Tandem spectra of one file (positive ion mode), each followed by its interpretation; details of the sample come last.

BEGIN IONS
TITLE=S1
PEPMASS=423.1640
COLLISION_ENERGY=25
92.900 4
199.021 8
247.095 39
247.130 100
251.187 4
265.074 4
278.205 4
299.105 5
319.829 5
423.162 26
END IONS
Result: Tentative composition C19H25ClN5O4+. The selected precursor is its M+1 isotope peak.

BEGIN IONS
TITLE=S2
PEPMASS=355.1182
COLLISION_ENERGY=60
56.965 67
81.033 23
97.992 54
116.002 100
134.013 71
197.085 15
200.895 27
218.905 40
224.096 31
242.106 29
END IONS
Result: Tentative composition C20H19O6+. Another ion of the same compound would help confirm this. Much of the strong signal is not assigned to this ion.

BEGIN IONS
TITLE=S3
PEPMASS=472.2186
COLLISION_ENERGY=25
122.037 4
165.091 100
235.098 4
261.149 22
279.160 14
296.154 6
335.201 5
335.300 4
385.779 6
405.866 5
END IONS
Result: Tentative composition C22H34NO10+. A better scan would help confirm this. (p = 0.70).
Assigned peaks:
- 165.091: C10H13O2+
- 261.149: C16H21O3+
- 279.160: C16H23O4+
Candidates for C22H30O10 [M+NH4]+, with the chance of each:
- alpha-CEHC glucuronide, Cc1c(C)c2c(c(C)c1OC1OC(C(=O)O)C(O)C(O)C1O)CCC(C)(CCC(=O)O)O2: 0.11
- other: 0.89

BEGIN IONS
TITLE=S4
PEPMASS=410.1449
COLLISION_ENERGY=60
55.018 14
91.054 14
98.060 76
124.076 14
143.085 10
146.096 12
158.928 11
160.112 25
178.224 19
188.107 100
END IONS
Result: Tentatively O=C1CCCC(C(C(=O)OC2OC(C(=O)O)C(O)C(O)C2O)c2ccccc2)N1 or a related isomer (C19H23NO9, [M+H]+). (p = 0.51).
Assigned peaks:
- 55.018: C3H3O+
- 91.054: C7H7+
- 98.060: C5H8NO+
- 124.076: C7H10NO+
- 143.085: C11H11+
- 146.096: C10H12N+
- 160.112: C11H14N+
- 188.107: C12H14NO+
Candidates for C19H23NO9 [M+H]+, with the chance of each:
- O=C1CCCC(C(C(=O)OC2OC(C(=O)O)C(O)C(O)C2O)c2ccccc2)N1: 0.26
- CCC1(c2ccccc2)CC(OC2OC(C(=O)O)C(O)C(O)C2O)C(=O)NC1=O: 0.03
- other: 0.71

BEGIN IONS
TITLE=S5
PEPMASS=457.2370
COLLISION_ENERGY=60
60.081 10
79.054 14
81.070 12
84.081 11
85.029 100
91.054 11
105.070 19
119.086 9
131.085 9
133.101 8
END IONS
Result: Tentative composition C22H37N2O6S+. (p = 0.58).
Assigned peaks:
- 60.081: C3H10N+
- 79.054: C6H7+
- 81.070: C6H9+
- 84.081: C5H10N+
- 85.029: C4H5O2+
- 91.054: C7H7+
- 105.070: C8H9+
- 119.086: C9H11+
- 131.085: C10H11+
- 133.101: C10H13+

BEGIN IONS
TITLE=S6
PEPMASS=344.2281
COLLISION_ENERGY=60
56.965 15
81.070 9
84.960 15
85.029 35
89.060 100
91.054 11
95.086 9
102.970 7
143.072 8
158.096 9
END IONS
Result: Tentatively heptaethylene glycol, OCCOCCOCCOCCOCCOCCOCCO (C14H30O8, [M+NH4]+). (p = 0.54).
Assigned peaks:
- 81.070: C6H9+
- 85.029: C4H5O2+
- 89.060: C4H9O2+
- 91.054: C7H7+
- 95.086: C7H11+
- 158.096: C11H12N+
Candidates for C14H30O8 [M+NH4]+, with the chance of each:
- heptaethylene glycol, OCCOCCOCCOCCOCCOCCOCCO: 0.54
- 2-(1,2,12-trihydroperoxydodecan-2-yloxy)ethanol, OCCOC(CCCCCCCCCCOO)(COO)OO: 0.06
- 2-(1,1,12-trihydroperoxydodecoxy)ethanol, OCCOC(CCCCCCCCCCCOO)(OO)OO: 0.05
- other: 0.35

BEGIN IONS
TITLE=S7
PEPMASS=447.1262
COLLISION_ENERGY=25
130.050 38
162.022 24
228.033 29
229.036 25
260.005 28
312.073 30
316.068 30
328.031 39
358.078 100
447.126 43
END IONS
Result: Likely formula C18H26N2O7S2 ([M+H]+, ion C18H27N2O7S2+). Likely class: Carboxylic acids and derivatives. A better scan would help confirm this. (p = 0.88).
Assigned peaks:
- 130.050: C5H8NO3+
- 162.022: C5H8NO3S+
- 228.033: C9H10NO4S+
- 260.005: C9H10NO4S2+
- 312.073: C14H18NO3S2+
- 316.068: C13H18NO4S2+
- 328.031: C13H14NO5S2+
- 358.078: C15H20NO5S2+ loss of C3H7NO2
- 447.126: precursor

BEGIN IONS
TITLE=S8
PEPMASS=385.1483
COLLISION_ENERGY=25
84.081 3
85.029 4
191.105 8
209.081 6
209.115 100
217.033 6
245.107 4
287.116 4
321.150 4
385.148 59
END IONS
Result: Likely formula C16H26O9 ([M+Na]+, ion C16H26NaO9+). A better scan would help confirm this. (p = 0.92).
Assigned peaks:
- 85.029: C4H5O2+
- 191.105: C10H16NaO2+
- 209.081: C11H13O4+
- 209.115: C10H18NaO3+
- 217.033: C6H10NaO7+
- 385.148: precursor

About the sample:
Organism listed for the study: Homo sapiens
Dataset: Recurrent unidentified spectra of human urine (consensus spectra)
